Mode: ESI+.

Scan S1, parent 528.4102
[89.0598,100] <C4H9O2+> | [133.0861,48] | [85.1014,24] <C6H13+> | [71.0859,22] <C5H11+> | [57.0704,18] <C4H9+> | [177.1124,14] <C8H17O4+> | [229.2165,7] <C14H29O2+> | [73.0651,6] <C4H9O+> | [117.0911,6] <C6H13O2+> | [87.0442,5] <C4H7O2+> | [511.3844,5] <C26H55O9+ (NH3 lost)> | [273.2423,4] <C16H33O3+> | [185.1901,4] | [141.1637,3] | [83.0857,3] | [99.1170,3]
Result: Likely CCCCCCCCCCOCCOCCOCCOCCOCCOCCOCCOCCO or a close isomer (C26H54O9, [M+NH4]+). Class: Organooxygen compounds. Confidence 0.71. Retention 5.2 min.
Ranked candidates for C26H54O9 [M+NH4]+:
- CCCCCCCCCCOCCOCCOCCOCCOCCOCCOCCOCCO (0.71)
- not listed (0.29)

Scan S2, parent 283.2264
[242.2844,100] | [57.0704,26] <C4H9+> | [95.0856,20] <C7H11+> | [71.0859,19] <C5H11+> | [169.1225,17] <C10H17O2+> | [81.0701,15] <C6H9+> | [265.2161,15] <C17H29O2+ (H2O lost)> | [109.1013,14] <C8H13+> | [85.1013,12] <C6H13+> | [155.1068,9] <C9H15O2+> | [67.0546,9] <C5H7+> | [121.1013,7] | [69.0703,7] <C5H9+> | [83.0857,7] <C6H11+> | [107.0857,6] <C8H11+> | [123.1169,6] <C9H15+> | [97.1012,6] <C7H13+> | [93.0700,6] <C7H9+> | [135.1169,6] <C10H15+> | [237.2215,4] <C16H29O+ (CH2O2 lost)> | [85.0650,4] <C5H9O+> | [125.0962,4] | [79.0545,4] | [97.0649,4] | [147.1171,4] | [243.2876,4] | [155.1429,4] | [149.1325,4] | [133.1012,4] | [205.1953,3] | [247.2059,3] | [55.0548,3] | [99.0805,3]
Result: Composition C17H31O3+; not identified further. This scan alone may not settle the call. Confidence 0.96. Retention 5.2 min.

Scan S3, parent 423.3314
[89.0599,100] <C4H9O2+> | [133.0861,38] | [85.1014,27] <C6H13+> | [71.0859,24] <C5H11+> | [57.0705,21] <C4H9+> | [177.1123,9] <C8H17O4+> | [73.0652,5] <C4H9O+> | [83.0858,4]
Result: Tentatively CCCCCCCCCCOCCOCCOCCOCCOCCOCCO or a related isomer (C22H46O7, [M+H]+). Class: Organooxygen compounds. Confidence 0.60. Retention 5.2 min.
Ranked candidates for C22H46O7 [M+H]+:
- CCCCCCCCCCOCCOCCOCCOCCOCCOCCO (0.60)
- not listed (0.40)

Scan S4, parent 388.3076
[106.0500,100] <C3H8NO3+> | [60.0449,42] <C2H6NO+> | [353.2690,30] <C21H37O4+ (H2O + NH3 lost)> | [95.0857,20] <C7H11+> | [81.0701,20] <C6H9+> | [121.1012,16] | [109.1013,14] <C8H13+> | [83.0857,13] <C6H11+> | [135.1169,13] <C10H15+> | [88.0394,13] <C3H6NO2+> | [107.0855,11] <C8H11+> | [69.0703,11] <C5H9+> | [93.0700,10] <C7H9+> | [57.0704,9] <C4H9+> | [67.0547,9] <C5H7+> | [123.1169,9] <C9H15+> | [97.1014,9] <C7H13+> | [149.1322,8] <C11H17+> | [233.2264,7] | [125.0962,7] | [279.2310,7] <C18H31O2+> | [133.1012,6] | [71.0859,6] <C5H11+> | [201.1482,6] <C11H21O3+> | [137.1328,5] <C10H17+> | [55.0547,5] <C4H7+> | [261.2208,5] <C18H29O+> | [119.0857,5] <C9H11+> | [167.1431,5] <C11H19O+> | [79.0546,5] <C6H7+> | [99.0805,5] <C6H11O+> | [127.1121,4] <C8H15O+> | [153.1276,4] <C10H17O+> | [111.0805,4] | [105.0701,4] | [370.2988,4]
Result: Best ion formula, uncertain: C21H42NO5+. Confidence 0.65. Retention 5.3 min.

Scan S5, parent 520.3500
[227.1281,100] <C12H19O4+> | [125.0962,61] | [485.3105,49] <C26H45O8+ (H2O + NH3 lost)> | [189.1123,43] <C9H17O4+> | [245.1384,40] <C12H21O5+> | [97.1013,38] <C7H13+> | [99.0806,36] <C6H11O+> | [71.0859,26] <C5H11+> | [83.0857,24] <C6H11+> | [315.2169,20] <C17H31O5+> | [107.0856,15] <C8H11+> | [213.1121,14] <C11H17O4+> | [467.3371,13] | [81.0701,12] <C6H9+> | [143.1068,12] <C8H15O2+> | [175.0969,11] <C8H15O4+> | [111.0806,11] <C7H11O+> | [67.0546,10] <C5H7+> | [95.0857,10] <C7H11+> | [109.1013,10] <C8H13+> | [171.1017,10] <C9H15O3+> | [231.1223,9] <C11H19O5+> | [55.0548,9] <C4H7+> | [311.2571,9] <C19H35O3+> | [93.0701,9] <C7H9+> | [69.0703,9] <C5H9+> | [105.0700,9] <C8H9+> | [153.0913,7] <C9H13O2+> | [79.0546,6] <C6H7+> | [135.0804,6] <C9H11O+> | [447.3473,6] | [121.1013,6] | [57.0704,6] <C4H9+> | [259.1898,5] <C14H27O4+> | [193.1227,5] <C12H17O2+> | [184.0737,4]
Result: Ion C26H50NO9+, likely [M+NH4]+ of C26H46O9; structure open. Confidence 0.77. Retention 5.2 min.

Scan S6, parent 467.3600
[89.0599,100] <C4H9O2+> | [133.0861,38] | [71.0859,28] <C5H11+> | [85.1014,26] <C6H13+> | [57.0704,23] <C4H9+> | [177.1125,8] <C8H17O4+> | [83.0858,7] <C6H11+> | [73.0652,6] <C4H9O+> | [95.0857,6] <C7H11+> | [447.3480,5] | [81.0701,5] <C6H9+> | [117.0911,4] | [109.1013,4] | [69.0703,3] | [97.1013,3] | [87.0442,3]
Result: Tentatively CCCCCCCCCCOCCOCCOCCOCCOCCOCCOCCO or a related isomer (C24H50O8, [M+H]+). Class: Organooxygen compounds. Confidence 0.54. Retention 5.2 min.
Ranked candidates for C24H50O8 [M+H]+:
- CCCCCCCCCCOCCOCCOCCOCCOCCOCCOCCO (0.54)
- not listed (0.46)

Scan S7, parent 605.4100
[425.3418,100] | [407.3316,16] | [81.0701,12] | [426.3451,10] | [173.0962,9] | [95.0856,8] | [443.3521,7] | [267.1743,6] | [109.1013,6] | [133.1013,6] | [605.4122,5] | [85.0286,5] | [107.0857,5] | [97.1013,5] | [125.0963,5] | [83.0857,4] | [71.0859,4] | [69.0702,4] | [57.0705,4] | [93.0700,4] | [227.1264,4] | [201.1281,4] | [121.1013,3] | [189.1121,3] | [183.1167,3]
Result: By mass alone: 109.1013 C8H13+, 95.0856 C7H11+, 85.0286 C4H5O2+, 81.0701 C6H9+. No confident formula. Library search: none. Retention 5.2 min.

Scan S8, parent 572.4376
[89.0598,100] <C4H9O2+> | [133.0860,48] | [85.1014,25] <C6H13+> | [71.0859,24] <C5H11+> | [57.0704,18] <C4H9+> | [177.1124,13] <C8H17O4+> | [73.0651,8] <C4H9O+> | [117.0911,7] <C6H13O2+> | [229.2165,7] <C14H29O2+> | [87.0442,6] <C4H7O2+> | [273.2426,4] | [141.1639,4] | [83.0857,3] | [185.1899,3] | [99.1169,3]
Result: Tentatively CCCCCCCCCCOCCOCCOCCOCCOCCOCCOCCOCCOCCO or a related isomer (C28H58O10, [M+NH4]+). Class: Organooxygen compounds. Confidence 0.54. Retention 5.2 min.
Ranked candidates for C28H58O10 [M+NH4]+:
- CCCCCCCCCCOCCOCCOCCOCCOCCOCCOCCOCCOCCO (0.54)
- CC(C)CCCCCCCOCCOCCOCCOCCOCCOCCOCCOCCOCCO (0.04)
- not listed (0.42)

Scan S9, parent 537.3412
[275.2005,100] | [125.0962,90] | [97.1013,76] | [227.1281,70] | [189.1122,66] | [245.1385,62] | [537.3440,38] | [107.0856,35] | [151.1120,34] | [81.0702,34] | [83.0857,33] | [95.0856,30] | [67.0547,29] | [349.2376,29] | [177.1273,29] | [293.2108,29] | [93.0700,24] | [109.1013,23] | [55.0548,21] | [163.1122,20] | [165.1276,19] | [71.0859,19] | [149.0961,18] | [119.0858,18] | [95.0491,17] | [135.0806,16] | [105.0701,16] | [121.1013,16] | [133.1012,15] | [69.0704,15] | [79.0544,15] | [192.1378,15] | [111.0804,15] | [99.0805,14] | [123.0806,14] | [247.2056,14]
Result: Ranked ion formulas (unconfirmed): C30H49O8+, score 0.88. The first would be C30H48O8 as [M+H]+. Under C30H49O8+: fragments: 349.2376 C21H33O4+, 293.2108 C18H29O3+, 275.2005 C18H27O2+, 247.2056 C17H27O+, 245.1385 C12H21O5+, 227.1281 C12H19O4+, 189.1122 C9H17O4+, 177.1273 C12H17O+, 165.1276 C11H17O+, 163.1122 C11H15O+, 151.1120 C10H15O+, 149.0961 C10H13O+, 135.0806 C9H11O+, 119.0858 C9H11+, 111.0804 C7H11O+, 109.1013 C8H13+, 107.0856 C8H11+, 105.0701 C8H9+, 99.0805 C6H11O+, 97.1013 C7H13+, 95.0856 C7H11+, 95.0491 C6H7O+, 93.0700 C7H9+, 83.0857 C6H11+, 81.0702 C6H9+, 79.0544 C6H7+, 71.0859 C5H11+, 69.0704 C5H9+, 67.0547 C5H7+, 55.0548 C4H7+. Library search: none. Retention 5.2 min.

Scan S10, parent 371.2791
[95.0856,100] <C7H11+> | [183.1382,99] <C11H19O2+> | [81.0701,99] <C6H9+> | [353.2693,86] <C21H37O4+ (H2O lost)> | [279.2318,74] <C18H31O2+ (C3H8O3 lost)> | [109.1013,71] <C8H13+> | [169.1225,64] <C10H17O2+> | [57.0704,59] <C4H9+> | [67.0546,53] <C5H7+> | [123.1169,39] <C9H15+> | [121.1013,36] | [251.2370,35] <C17H31O+> | [71.0859,34] <C5H11+> | [69.0703,33] <C5H9+> | [135.1169,33] <C10H15+> | [97.1013,29] <C7H13+> | [169.1590,29] <C11H21O+> | [83.0858,27] <C6H11+> | [107.0856,26] <C8H11+> | [93.0700,25] <C7H9+> | [127.1119,24] <C8H15O+> | [141.1275,23] <C9H17O+> | [139.1119,21] <C9H15O+> | [261.2214,16] <C18H29O+> | [125.0961,15] | [79.0545,15] <C6H7+> | [149.1328,15] <C11H17+> | [153.1274,14] <C10H17O+> | [99.0805,14] <C6H11O+> | [57.0341,13] <C3H5O+> | [137.1325,13] <C10H17+> | [55.0548,12] <C4H7+> | [147.1172,12] <C11H15+> | [119.0857,12] <C9H11+> | [131.0855,10] <C10H11+> | [133.1014,9]
Result: A weak lead: MG 18:2;O, C21H38O5, [M+H]+. Confidence 0.55. Retention 5.2 min.

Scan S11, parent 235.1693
[235.1696,100] <C15H23O2+ precursor> | [179.1069,24] <C11H15O2+ (C4H8 lost)> | [57.0704,15] <C4H9+> | [217.1955,2] | [95.0857,1] <C7H11+> | [123.0441,1] <C7H7O2+> | [81.0702,1] <C6H9+> | [180.1101,1] | [109.1014,1] | [133.1011,1] | [121.1013,1] | [147.1172,1]
Result: Tentatively 3,5-Ditert-butyl-4-hydroxybenzaldehyde, CC(C)(C)c1cc(C=O)cc(C(C)(C)C)c1O or a related isomer (C15H22O2, [M+H]+). Confidence 0.57. Retention 5.2 min.
Ranked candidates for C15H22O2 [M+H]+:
- 3,5-Ditert-butyl-4-hydroxybenzaldehyde, CC(C)(C)c1cc(C=O)cc(C(C)(C)C)c1O (0.43)
- 3,5-Di-tert-butylsalicylaldehyde, CC(C)(C)c1cc(C=O)c(O)c(C(C)(C)C)c1 (0.06)
- not listed (0.51)

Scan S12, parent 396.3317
[89.0598,100] <C4H9O2+> | [133.0860,45] | [85.1014,25] <C6H13+> | [71.0859,24] <C5H11+> | [57.0704,21] <C4H9+> | [379.3059,20] <C20H43O6+ (NH3 lost)> | [239.1491,13] <C10H23O6+> | [177.1123,9] <C8H17O4+> | [229.2164,5] | [73.0651,5] <C4H9O+> | [151.0966,3] | [83.0858,3] | [99.1169,3]
Result: Tentatively 2-[2-[2-[2-(2-decoxyethoxy)ethoxy]ethoxy]ethoxy]ethanol, CCCCCCCCCCOCCOCCOCCOCCOCCO or a related isomer (C20H42O6, [M+NH4]+). Class: Organooxygen compounds. Confidence 0.53. Retention 5.2 min.
Ranked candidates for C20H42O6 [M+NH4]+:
- 2-[2-[2-[2-(2-decoxyethoxy)ethoxy]ethoxy]ethoxy]ethanol, CCCCCCCCCCOCCOCCOCCOCCOCCO (0.53)
- CCCCC(C)CCCCOCCOCCOCCOCCOCCO (0.06)
- CCCCCCC(C)CCOCCOCCOCCOCCOCCO (0.05)
- CC(C)CCCCCCCOCCOCCOCCOCCOCCO (0.04)
- CCCCCC(C)CCCOCCOCCOCCOCCOCCO (0.04)
- not listed (0.28)

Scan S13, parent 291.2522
[89.0598,100] | [71.0859,27] <C5H11+> | [85.1014,26] <C6H13+> | [57.0704,26] <C4H9+> | [151.0967,23] <C6H15O4+> | [133.0860,16] | [107.0704,4] <C4H11O3+>
Result: Tentatively 2-[2-(2-decoxyethoxy)ethoxy]ethanol, CCCCCCCCCCOCCOCCOCCO or a related isomer (C16H34O4, [M+H]+). Class: Organooxygen compounds. Confidence 0.54. Retention 5.2 min.
Ranked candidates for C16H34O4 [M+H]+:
- 2-[2-(2-decoxyethoxy)ethoxy]ethanol, CCCCCCCCCCOCCOCCOCCO (0.54)
- 2-[2-(2-decan-2-yloxyethoxy)ethoxy]ethanol, CCCCCCCCC(C)OCCOCCOCCO (0.04)
- not listed (0.42)

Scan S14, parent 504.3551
[213.1124,100] <C11H17O4+> | [227.1281,95] <C12H19O4+> | [125.0963,77] | [83.0858,71] <C6H11+> | [97.1014,57] <C7H13+> | [189.1124,53] <C9H17O4+> | [99.0806,46] <C6H11O+> | [231.1229,45] <C11H19O5+> | [175.0969,43] <C8H15O4+> | [71.0859,43] <C5H11+> | [95.0857,43] <C7H11+> | [81.0702,38] <C6H9+> | [111.0806,36] <C7H11O+> | [469.3167,35] <C26H45O7+ (H2O + NH3 lost)> | [245.1383,33] <C12H21O5+> | [417.1392,33] | [109.1013,30] <C8H13+> | [107.0857,28] <C8H11+> | [467.3367,28] | [69.0703,28] <C5H9+> | [311.2576,25] <C19H35O3+> | [55.0548,24] <C4H7+> | [105.0701,23] <C8H9+> | [67.0547,21] <C5H7+> | [157.0863,20] <C8H13O3+> | [93.0700,19] <C7H9+> | [121.1013,18] | [468.3416,18] | [440.1555,17] | [435.1508,17] | [123.1170,16] <C9H15+> | [214.1161,15] | [485.3089,15] | [447.3475,15] | [228.1309,14] | [153.0911,13] <C9H13O2+>
Result: Best ion formula, uncertain: C26H50NO8+. Retention 5.2 min.

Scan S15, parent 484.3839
[89.0599,100] <C4H9O2+> | [133.0861,49] | [85.1014,27] <C6H13+> | [71.0859,25] <C5H11+> | [57.0704,20] <C4H9+> | [177.1124,14] <C8H17O4+> | [467.3587,8] <C24H51O8+ (NH3 lost)> | [229.2165,7] <C14H29O2+> | [73.0651,6] <C4H9O+> | [327.2014,5] <C14H31O8+> | [117.0911,4] <C6H13O2+> | [273.2426,4] | [185.1902,4] | [87.0442,3] | [141.1638,3] | [83.0857,3]
Result: Tentatively CCCCCCCCCCOCCOCCOCCOCCOCCOCCOCCO or a related isomer (C24H50O8, [M+NH4]+). Class: Organooxygen compounds. Confidence 0.68. Retention 5.2 min.
Ranked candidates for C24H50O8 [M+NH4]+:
- CCCCCCCCCCOCCOCCOCCOCCOCCOCCOCCO (0.68)
- not listed (0.32)

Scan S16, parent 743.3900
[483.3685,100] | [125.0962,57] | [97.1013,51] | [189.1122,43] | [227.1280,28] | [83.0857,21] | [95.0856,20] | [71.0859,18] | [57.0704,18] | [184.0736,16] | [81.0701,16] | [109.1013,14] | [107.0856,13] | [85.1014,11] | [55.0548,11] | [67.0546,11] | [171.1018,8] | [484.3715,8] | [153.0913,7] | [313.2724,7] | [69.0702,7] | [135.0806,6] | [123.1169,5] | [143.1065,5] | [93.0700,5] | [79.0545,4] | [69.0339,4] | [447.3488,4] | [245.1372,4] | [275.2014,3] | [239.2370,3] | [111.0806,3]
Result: By mass alone: 171.1018 C9H15O3+, 135.0806 C9H11O+, 123.1169 C9H15+, 109.1013 C8H13+, 107.0856 C8H11+, 97.1013 C7H13+, 95.0856 C7H11+, 85.1014 C6H13+, 83.0857 C6H11+, 81.0701 C6H9+, 71.0859 C5H11+, 69.0702 C5H9+, 67.0546 C5H7+, 57.0704 C4H9+, 55.0548 C4H7+. Ranked ion formulas (unconfirmed): C43H55N2O9+, score 0.12. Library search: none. Retention 5.2 min.

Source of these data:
Species: Homo sapiens
Mass spectrometer: Q Exactive
Method: C18 positive ESI, Q Exactive
Clinical group: healthy
Extract: ethanol-water (9:1)
Material: nasal cavity
Project: Amerindians UrbanizationGradient
